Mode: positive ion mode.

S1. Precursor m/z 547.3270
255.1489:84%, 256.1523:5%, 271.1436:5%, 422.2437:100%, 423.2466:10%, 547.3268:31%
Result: Ion C32H43N4O4+, likely [M+H]+ of C32H42N4O4; structure open. Estimated probability 0.80. RT = 253 s.
Peaks:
- 255.1489 C16H19N2O+
- 271.1436 C16H19N2O2+
- 422.2437 C25H32N3O3+
- 547.3268 C32H43N4O4+ precursor

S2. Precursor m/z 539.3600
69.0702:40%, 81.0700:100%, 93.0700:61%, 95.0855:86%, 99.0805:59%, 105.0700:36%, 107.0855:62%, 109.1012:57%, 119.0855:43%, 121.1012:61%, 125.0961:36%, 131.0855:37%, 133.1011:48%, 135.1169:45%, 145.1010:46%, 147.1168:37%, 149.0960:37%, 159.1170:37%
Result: Best ion formula, uncertain: C30H51O8+. This scan alone may not settle the call. Estimated probability 0.80. RT = 260 s.
Peaks:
- 69.0702 C5H9+
- 81.0700 C6H9+
- 93.0700 C7H9+
- 95.0855 C7H11+
- 99.0805 C6H11O+
- 105.0700 C8H9+
- 107.0855 C8H11+
- 109.1012 C8H13+
- 119.0855 C9H11+
- 125.0961 C8H13O+
- 131.0855 C10H11+
- 145.1010 C11H13+
- 147.1168 C11H15+
- 149.0960 C10H13O+
- 159.1170 C12H15+

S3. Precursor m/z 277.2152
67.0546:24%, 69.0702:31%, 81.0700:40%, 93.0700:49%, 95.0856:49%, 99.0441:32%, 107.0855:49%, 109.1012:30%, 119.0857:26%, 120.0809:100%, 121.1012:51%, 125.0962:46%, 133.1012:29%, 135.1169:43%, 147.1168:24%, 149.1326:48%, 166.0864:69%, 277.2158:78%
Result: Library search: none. Formula: undetermined. Small ions: 149.1326 C11H17+, 147.1168 C11H15+, 119.0857 C9H11+, 109.1012 C8H13+, 107.0855 C8H11+, 95.0856 C7H11+, 93.0700 C7H9+, 81.0700 C6H9+, 69.0702 C5H9+, 67.0546 C5H7+. RT = 261 s

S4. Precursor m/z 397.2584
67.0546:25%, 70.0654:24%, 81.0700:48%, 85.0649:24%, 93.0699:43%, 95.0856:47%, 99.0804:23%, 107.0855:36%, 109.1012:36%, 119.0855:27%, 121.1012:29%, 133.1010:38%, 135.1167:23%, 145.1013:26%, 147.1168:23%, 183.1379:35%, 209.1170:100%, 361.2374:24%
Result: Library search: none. Ranked ion formulas (unconfirmed): C23H33N4O2+ 0.18. Neutral losses: 2 H2O to 361.2374. Small ions: 147.1168 C11H15+, 145.1013 C11H13+, 119.0855 C9H11+, 109.1012 C8H13+, 107.0855 C8H11+, 95.0856 C7H11+, 93.0699 C7H9+, 81.0700 C6H9+, 70.0654 C4H8N+, 67.0546 C5H7+. Possible markers: 70.0654 (proline immonium). RT = 257 s

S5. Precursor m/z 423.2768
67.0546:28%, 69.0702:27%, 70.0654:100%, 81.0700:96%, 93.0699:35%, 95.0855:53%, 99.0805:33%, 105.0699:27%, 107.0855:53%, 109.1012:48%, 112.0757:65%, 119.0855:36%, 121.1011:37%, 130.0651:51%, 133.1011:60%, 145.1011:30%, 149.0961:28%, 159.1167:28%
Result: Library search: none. Formula: undetermined. Small ions: 159.1167 C12H15+, 145.1011 C11H13+, 130.0651 C9H8N+, 119.0855 C9H11+, 109.1012 C8H13+, 107.0855 C8H11+, 105.0699 C8H9+, 95.0855 C7H11+, 93.0699 C7H9+, 81.0700 C6H9+, 70.0654 C4H8N+, 69.0702 C5H9+, 67.0546 C5H7+. Possible markers: 130.0651 (indole methylene), 70.0654 (proline immonium). RT = 260 s

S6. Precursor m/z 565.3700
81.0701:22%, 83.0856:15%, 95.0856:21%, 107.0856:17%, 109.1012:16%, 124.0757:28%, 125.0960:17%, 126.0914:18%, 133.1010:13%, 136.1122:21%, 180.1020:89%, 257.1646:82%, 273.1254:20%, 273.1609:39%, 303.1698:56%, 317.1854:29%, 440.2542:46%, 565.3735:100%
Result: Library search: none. Ranked ion formulas (unconfirmed): C27H53N2O10+ 0.14. Small ions: 136.1122 C9H14N+, 109.1012 C8H13+, 107.0856 C8H11+, 95.0856 C7H11+, 83.0856 C6H11+, 81.0701 C6H9+. RT = 253 s

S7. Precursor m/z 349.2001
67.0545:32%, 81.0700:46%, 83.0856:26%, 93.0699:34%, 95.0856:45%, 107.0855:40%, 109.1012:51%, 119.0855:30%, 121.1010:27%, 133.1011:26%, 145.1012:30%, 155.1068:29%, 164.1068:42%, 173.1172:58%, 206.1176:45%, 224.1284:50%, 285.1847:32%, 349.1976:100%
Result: Ion C18H30NaO5+, likely [M+Na]+ of C18H30O5; structure open. Estimated probability 0.72. RT = 253 s.
Peaks:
- 67.0545 C5H7+
- 81.0700 C6H9+
- 83.0856 C6H11+
- 93.0699 C7H9+
- 95.0856 C7H11+
- 107.0855 C8H11+
- 109.1012 C8H13+
- 119.0855 C9H11+
- 145.1012 C11H13+
- 155.1068 C9H15O2+
- 173.1172 C9H17O3+
- 285.1847 C17H26NaO2+ (CH2O2 + H2O lost)
- 349.1976 C18H30NaO5+ precursor

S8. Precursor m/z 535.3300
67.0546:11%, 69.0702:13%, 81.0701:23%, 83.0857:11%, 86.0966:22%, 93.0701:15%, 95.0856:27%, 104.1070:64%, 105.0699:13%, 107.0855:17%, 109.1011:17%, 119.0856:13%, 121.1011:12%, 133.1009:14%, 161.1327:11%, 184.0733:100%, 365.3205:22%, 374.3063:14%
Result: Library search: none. Formula: undetermined. Small ions: 161.1327 C12H17+, 119.0856 C9H11+, 109.1011 C8H13+, 107.0855 C8H11+, 105.0699 C8H9+, 104.1070 C5H14NO+, 95.0856 C7H11+, 93.0701 C7H9+, 86.0966 C5H12N+, 83.0857 C6H11+, 81.0701 C6H9+, 69.0702 C5H9+, 67.0546 C5H7+. Possible markers: 104.1070 (choline). RT = 260 s

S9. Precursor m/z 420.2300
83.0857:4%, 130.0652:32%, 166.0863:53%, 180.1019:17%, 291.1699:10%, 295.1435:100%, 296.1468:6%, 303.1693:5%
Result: Best ion formula, uncertain: C25H30N3O3+. Estimated probability 0.61. RT = 250 s.
Peaks:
- 83.0857 C6H11+
- 130.0652 C9H8N+
- 166.0863 C9H12NO2+
- 180.1019 C10H14NO2+
- 291.1699 C16H23N2O3+
- 295.1435 C18H19N2O2+
- 303.1693 C17H23N2O3+

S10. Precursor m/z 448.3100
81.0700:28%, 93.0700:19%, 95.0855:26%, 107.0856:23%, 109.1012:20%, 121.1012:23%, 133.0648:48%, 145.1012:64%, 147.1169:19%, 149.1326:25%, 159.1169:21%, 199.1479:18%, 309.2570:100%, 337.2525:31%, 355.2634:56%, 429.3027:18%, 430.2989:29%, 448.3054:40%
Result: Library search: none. Formula: undetermined. Neutral losses: H2O to 430.2989. Small ions: 159.1169 C12H15+, 149.1326 C11H17+, 147.1169 C11H15+, 145.1012 C11H13+, 109.1012 C8H13+, 107.0856 C8H11+, 95.0855 C7H11+, 93.0700 C7H9+, 81.0700 C6H9+. RT = 249 s

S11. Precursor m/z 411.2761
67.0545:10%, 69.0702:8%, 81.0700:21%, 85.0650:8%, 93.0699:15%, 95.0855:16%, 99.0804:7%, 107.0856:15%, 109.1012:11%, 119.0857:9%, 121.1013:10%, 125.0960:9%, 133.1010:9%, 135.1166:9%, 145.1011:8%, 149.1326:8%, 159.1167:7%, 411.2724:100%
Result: Best ion formula, uncertain: C23H39O6+. This scan alone may not settle the call. Estimated probability 0.86. RT = 263 s.
Peaks:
- 67.0545 C5H7+
- 69.0702 C5H9+
- 81.0700 C6H9+
- 85.0650 C5H9O+
- 93.0699 C7H9+
- 95.0855 C7H11+
- 99.0804 C6H11O+
- 107.0856 C8H11+
- 109.1012 C8H13+
- 119.0857 C9H11+
- 125.0960 C8H13O+
- 145.1011 C11H13+
- 149.1326 C11H17+
- 159.1167 C12H15+
- 411.2724 C23H39O6+ precursor

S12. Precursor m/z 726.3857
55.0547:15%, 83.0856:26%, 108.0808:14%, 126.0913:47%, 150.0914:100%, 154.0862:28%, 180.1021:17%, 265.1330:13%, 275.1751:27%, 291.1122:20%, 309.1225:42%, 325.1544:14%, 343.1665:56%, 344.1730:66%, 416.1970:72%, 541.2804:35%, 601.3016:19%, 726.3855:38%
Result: Best ion formula, uncertain: C41H52N5O7+. Estimated probability 0.54. RT = 256 s.
Peaks:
- 55.0547 C4H7+
- 83.0856 C6H11+
- 108.0808 C7H10N+
- 126.0913 C7H12NO+
- 150.0914 C9H12NO+
- 154.0862 C8H12NO2+
- 180.1021 C10H14NO2+
- 265.1330 C17H17N2O+
- 275.1751 C16H23N2O2+
- 291.1122 C18H15N2O2+
- 309.1225 C18H17N2O3+
- 325.1544 C19H21N2O3+
- 343.1665 C19H23N2O4+
- 416.1970 C25H26N3O3+
- 541.2804 C32H37N4O4+
- 726.3855 C41H52N5O7+ precursor

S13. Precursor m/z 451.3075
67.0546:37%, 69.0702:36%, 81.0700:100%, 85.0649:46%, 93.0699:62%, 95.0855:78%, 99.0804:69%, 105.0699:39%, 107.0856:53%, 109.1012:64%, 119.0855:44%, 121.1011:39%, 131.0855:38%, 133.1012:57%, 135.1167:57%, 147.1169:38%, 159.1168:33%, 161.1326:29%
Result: Ion C26H43O6+, likely [M+H]+ of C26H42O6; structure open. Estimated probability 0.71. RT = 259 s.
Peaks:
- 67.0546 C5H7+
- 69.0702 C5H9+
- 81.0700 C6H9+
- 85.0649 C5H9O+
- 93.0699 C7H9+
- 95.0855 C7H11+
- 99.0804 C6H11O+
- 105.0699 C8H9+
- 107.0856 C8H11+
- 109.1012 C8H13+
- 119.0855 C9H11+
- 131.0855 C10H11+
- 147.1169 C11H15+
- 159.1168 C12H15+
- 161.1326 C12H17+

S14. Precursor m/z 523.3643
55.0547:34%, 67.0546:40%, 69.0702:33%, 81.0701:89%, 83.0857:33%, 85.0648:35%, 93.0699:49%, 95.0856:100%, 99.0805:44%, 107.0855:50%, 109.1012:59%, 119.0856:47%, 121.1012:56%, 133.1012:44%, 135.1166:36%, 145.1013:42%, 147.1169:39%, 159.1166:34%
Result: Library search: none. Formula: undetermined. Small ions: 159.1166 C12H15+, 147.1169 C11H15+, 145.1013 C11H13+, 119.0856 C9H11+, 109.1012 C8H13+, 107.0855 C8H11+, 95.0856 C7H11+, 93.0699 C7H9+, 83.0857 C6H11+, 81.0701 C6H9+, 69.0702 C5H9+, 67.0546 C5H7+, 55.0547 C4H7+. RT = 246 s

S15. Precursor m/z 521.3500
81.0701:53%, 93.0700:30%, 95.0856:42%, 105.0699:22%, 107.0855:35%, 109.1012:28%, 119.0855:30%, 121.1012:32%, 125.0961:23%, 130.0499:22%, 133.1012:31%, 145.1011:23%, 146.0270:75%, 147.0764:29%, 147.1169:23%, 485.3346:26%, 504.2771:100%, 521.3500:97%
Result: Best ion formula, uncertain: C30H49O7+. Another ion of the same compound would help confirm this. Estimated probability 0.81. RT = 247 s.
Peaks:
- 81.0701 C6H9+
- 93.0700 C7H9+
- 95.0856 C7H11+
- 105.0699 C8H9+
- 107.0855 C8H11+
- 109.1012 C8H13+
- 119.0855 C9H11+
- 125.0961 C8H13O+
- 145.1011 C11H13+
- 147.1169 C11H15+
- 521.3500 C30H49O7+ precursor

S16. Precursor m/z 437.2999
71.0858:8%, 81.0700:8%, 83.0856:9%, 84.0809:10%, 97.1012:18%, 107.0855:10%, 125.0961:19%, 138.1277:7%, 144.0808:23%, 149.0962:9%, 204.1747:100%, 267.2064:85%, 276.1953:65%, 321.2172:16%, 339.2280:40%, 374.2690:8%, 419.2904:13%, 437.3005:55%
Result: Best ion formula, uncertain: C24H41N2O5+. Estimated probability 0.64. RT = 259 s.
Peaks:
- 71.0858 C5H11+
- 81.0700 C6H9+
- 83.0856 C6H11+
- 84.0809 C5H10N+
- 97.1012 C7H13+
- 107.0855 C8H11+
- 125.0961 C8H13O+
- 138.1277 C9H16N+
- 144.0808 C10H10N+
- 149.0962 C10H13O+
- 204.1747 C14H22N+
- 267.2064 C15H27N2O2+
- 276.1953 C17H26NO2+
- 321.2172 C18H29N2O3+
- 339.2280 C18H31N2O4+ (C6H10O lost)
- 374.2690 C23H36NO3+ (CH5NO2 lost)
- 419.2904 C24H39N2O4+ (H2O lost)
- 437.3005 C24H41N2O5+ precursor

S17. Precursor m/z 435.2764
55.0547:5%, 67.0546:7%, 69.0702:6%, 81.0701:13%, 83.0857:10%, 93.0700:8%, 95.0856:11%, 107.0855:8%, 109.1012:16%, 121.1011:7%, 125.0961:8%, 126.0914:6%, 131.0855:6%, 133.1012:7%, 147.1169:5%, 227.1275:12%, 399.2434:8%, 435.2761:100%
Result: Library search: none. Formula: undetermined. Small ions: 147.1169 C11H15+, 131.0855 C10H11+, 109.1012 C8H13+, 107.0855 C8H11+, 95.0856 C7H11+, 93.0700 C7H9+, 83.0857 C6H11+, 81.0701 C6H9+, 69.0702 C5H9+, 67.0546 C5H7+, 55.0547 C4H7+. RT = 248 s

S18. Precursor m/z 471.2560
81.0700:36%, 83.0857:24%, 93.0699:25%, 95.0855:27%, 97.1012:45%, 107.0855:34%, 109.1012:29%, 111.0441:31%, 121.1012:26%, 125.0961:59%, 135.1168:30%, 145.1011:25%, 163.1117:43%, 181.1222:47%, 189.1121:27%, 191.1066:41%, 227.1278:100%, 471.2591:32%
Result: Best ion formula, uncertain: C24H39O9+. Estimated probability 0.88. RT = 246 s.
Peaks:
- 81.0700 C6H9+
- 83.0857 C6H11+
- 93.0699 C7H9+
- 95.0855 C7H11+
- 97.1012 C7H13+
- 107.0855 C8H11+
- 109.1012 C8H13+
- 111.0441 C6H7O2+
- 125.0961 C8H13O+
- 145.1011 C11H13+
- 163.1117 C11H15O+
- 181.1222 C11H17O2+
- 189.1121 C9H17O4+
- 191.1066 C12H15O2+
- 227.1278 C12H19O4+
- 471.2591 C24H39O9+ precursor

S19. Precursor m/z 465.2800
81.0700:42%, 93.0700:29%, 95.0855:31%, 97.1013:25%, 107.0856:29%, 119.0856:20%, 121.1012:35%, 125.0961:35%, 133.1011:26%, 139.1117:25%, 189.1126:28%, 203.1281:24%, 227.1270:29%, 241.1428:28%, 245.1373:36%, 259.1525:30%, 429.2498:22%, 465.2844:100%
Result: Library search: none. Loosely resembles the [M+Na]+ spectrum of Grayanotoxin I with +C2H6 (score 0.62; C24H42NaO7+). Ranked ion formulas (unconfirmed): C21H41N2O9+ 0.14. Small ions: 119.0856 C9H11+, 107.0856 C8H11+, 97.1013 C7H13+, 95.0855 C7H11+, 93.0700 C7H9+, 81.0700 C6H9+. RT = 249 s

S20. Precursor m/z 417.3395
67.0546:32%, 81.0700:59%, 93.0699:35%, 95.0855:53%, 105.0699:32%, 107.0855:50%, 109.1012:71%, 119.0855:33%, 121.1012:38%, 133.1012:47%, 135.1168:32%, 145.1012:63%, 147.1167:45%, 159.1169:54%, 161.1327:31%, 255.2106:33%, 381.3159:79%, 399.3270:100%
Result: Ion C27H45O3+, likely [M+H-2H2O]+ of C27H48O5; structure open. Class: Steroids and steroid derivatives. Estimated probability 0.87. RT = 261 s.
Peaks:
- 67.0546 C5H7+
- 81.0700 C6H9+
- 93.0699 C7H9+
- 95.0855 C7H11+
- 105.0699 C8H9+
- 107.0855 C8H11+
- 109.1012 C8H13+
- 119.0855 C9H11+
- 145.1012 C11H13+
- 147.1167 C11H15+
- 159.1169 C12H15+
- 161.1327 C12H17+
- 255.2106 C19H27+
- 381.3159 C27H41O+ (2 H2O lost)
- 399.3270 C27H43O2+ (H2O lost)
Possible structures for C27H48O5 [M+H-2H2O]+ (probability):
- 6% CC(CO)CC(O)CC(C)C1CCC2C3C(O)CC4CC(O)CCC4(C)C3CC(O)C12C
- 5% Latimerol, CC(CCCC(CO)CO)C1CCC2C3C(O)CC4CC(O)CCC4(C)C3CC(O)C12C
- 4% 5beta-Bufol, CC(CCCC(C)(O)CO)C1CCC2C3C(O)CC4CC(O)CCC4(C)C3CC(O)C12C
- 85% not listed

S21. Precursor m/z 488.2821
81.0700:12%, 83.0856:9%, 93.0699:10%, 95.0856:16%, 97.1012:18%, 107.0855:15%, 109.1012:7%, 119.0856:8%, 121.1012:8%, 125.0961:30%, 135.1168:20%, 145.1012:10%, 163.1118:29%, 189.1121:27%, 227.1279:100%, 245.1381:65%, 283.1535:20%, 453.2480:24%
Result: Ion C24H42NO9+, likely [M+NH4]+ of C24H38O9; structure open. Another ion of the same compound would help confirm this. Estimated probability 0.71. RT = 261 s.
Peaks:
- 81.0700 C6H9+
- 83.0856 C6H11+
- 93.0699 C7H9+
- 95.0856 C7H11+
- 97.1012 C7H13+
- 107.0855 C8H11+
- 109.1012 C8H13+
- 119.0856 C9H11+
- 125.0961 C8H13O+
- 145.1012 C11H13+
- 163.1118 C11H15O+
- 189.1121 C9H17O4+
- 227.1279 C12H19O4+
- 245.1381 C12H21O5+
- 283.1535 C15H23O5+
- 453.2480 C24H37O8+ (H2O + NH3 lost)

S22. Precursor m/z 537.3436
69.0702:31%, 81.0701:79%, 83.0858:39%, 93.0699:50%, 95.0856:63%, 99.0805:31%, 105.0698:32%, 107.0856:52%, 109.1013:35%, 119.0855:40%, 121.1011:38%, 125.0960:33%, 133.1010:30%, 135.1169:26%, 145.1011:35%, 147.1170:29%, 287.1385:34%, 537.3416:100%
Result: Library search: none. Formula: undetermined. Small ions: 147.1170 C11H15+, 145.1011 C11H13+, 119.0855 C9H11+, 109.1013 C8H13+, 107.0856 C8H11+, 105.0698 C8H9+, 95.0856 C7H11+, 93.0699 C7H9+, 83.0858 C6H11+, 81.0701 C6H9+, 69.0702 C5H9+. RT = 246 s

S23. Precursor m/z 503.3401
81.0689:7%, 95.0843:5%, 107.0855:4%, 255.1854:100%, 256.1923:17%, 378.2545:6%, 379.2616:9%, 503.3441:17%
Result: Best ion formula, uncertain: C30H47O6+. This scan alone may not settle the call. Some main peaks are unassigned, so the spectrum may be mixed. RT = 253 s

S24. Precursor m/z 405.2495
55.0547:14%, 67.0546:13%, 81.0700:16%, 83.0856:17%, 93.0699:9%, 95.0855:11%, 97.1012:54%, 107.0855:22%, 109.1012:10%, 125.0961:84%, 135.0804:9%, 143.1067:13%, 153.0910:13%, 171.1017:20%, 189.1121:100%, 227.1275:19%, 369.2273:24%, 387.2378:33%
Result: Best ion formula, uncertain: C20H37O8+. RT = 247 s.
Peaks:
- 55.0547 C4H7+
- 67.0546 C5H7+
- 81.0700 C6H9+
- 83.0856 C6H11+
- 93.0699 C7H9+
- 95.0855 C7H11+
- 97.1012 C7H13+
- 107.0855 C8H11+
- 109.1012 C8H13+
- 125.0961 C8H13O+
- 135.0804 C9H11O+
- 143.1067 C8H15O2+
- 153.0910 C9H13O2+
- 171.1017 C9H15O3+
- 189.1121 C9H17O4+
- 227.1275 C12H19O4+
- 369.2273 C20H33O6+ (2 H2O lost)
- 387.2378 C20H35O7+ (H2O lost)

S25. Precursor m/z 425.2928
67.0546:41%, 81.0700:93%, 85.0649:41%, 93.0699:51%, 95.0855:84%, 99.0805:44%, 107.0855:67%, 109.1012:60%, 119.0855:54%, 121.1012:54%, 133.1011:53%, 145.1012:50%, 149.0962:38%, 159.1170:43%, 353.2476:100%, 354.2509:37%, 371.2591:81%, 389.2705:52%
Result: Best ion formula, uncertain: C24H41O6+. Another ion of the same compound would help confirm this. Estimated probability 0.85. RT = 249 s.
Peaks:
- 67.0546 C5H7+
- 81.0700 C6H9+
- 85.0649 C5H9O+
- 93.0699 C7H9+
- 95.0855 C7H11+
- 99.0805 C6H11O+
- 107.0855 C8H11+
- 109.1012 C8H13+
- 119.0855 C9H11+
- 145.1012 C11H13+
- 149.0962 C10H13O+
- 159.1170 C12H15+
- 353.2476 C24H33O2+ (H8O4 lost)
- 371.2591 C24H35O3+ (3 H2O lost)
- 389.2705 C24H37O4+ (2 H2O lost)

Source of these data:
Species: Homo sapiens
MS platform: Q Exactive
Study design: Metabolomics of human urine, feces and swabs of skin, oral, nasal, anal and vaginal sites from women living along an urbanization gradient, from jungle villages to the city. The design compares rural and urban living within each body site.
Clinical group: healthy
Method: C18 positive ESI, Q Exactive
Material: feces
Extract: ethanol-water (9:1)
Project: Amerindians UrbanizationGradient
